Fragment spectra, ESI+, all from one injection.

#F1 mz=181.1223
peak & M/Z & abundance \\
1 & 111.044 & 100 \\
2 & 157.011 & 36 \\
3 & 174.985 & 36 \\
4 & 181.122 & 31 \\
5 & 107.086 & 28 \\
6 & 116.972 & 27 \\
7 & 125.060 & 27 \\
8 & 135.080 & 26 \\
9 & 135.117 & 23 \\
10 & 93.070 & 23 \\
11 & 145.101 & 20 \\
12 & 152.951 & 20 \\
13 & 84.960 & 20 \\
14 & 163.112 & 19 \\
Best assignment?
Fragments with one fitting formula: 135.080 C9H11O+, 125.060 C7H9O2+, 111.044 C6H7O2+, 107.086 C8H11+, 93.070 C7H9+. Elutes at 3.9 min.

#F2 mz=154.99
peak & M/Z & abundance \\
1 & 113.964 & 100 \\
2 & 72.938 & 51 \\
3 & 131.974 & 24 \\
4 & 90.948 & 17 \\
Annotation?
Reads as inorganic or metal-containing ion. (p = 0.80). Elutes at 3.9 min.

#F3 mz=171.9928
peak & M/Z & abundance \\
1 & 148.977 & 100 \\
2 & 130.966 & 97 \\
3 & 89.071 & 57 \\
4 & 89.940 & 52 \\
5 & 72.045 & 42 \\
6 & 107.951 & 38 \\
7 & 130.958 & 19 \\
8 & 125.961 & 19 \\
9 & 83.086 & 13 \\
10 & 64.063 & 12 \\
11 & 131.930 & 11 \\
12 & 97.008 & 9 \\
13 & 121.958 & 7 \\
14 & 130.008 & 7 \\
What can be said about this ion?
Reads as inorganic or metal-containing ion. (p = 0.80). Elutes at 3.9 min.

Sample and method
Organism: Euphorbiaceae
Mass spectrometer: Q-Exactive Plus
Preparation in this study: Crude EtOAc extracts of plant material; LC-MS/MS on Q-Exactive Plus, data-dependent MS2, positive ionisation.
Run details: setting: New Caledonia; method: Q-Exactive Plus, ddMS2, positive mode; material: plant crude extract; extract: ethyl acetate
Data set: New Caledonian Euphorbiaceae part2
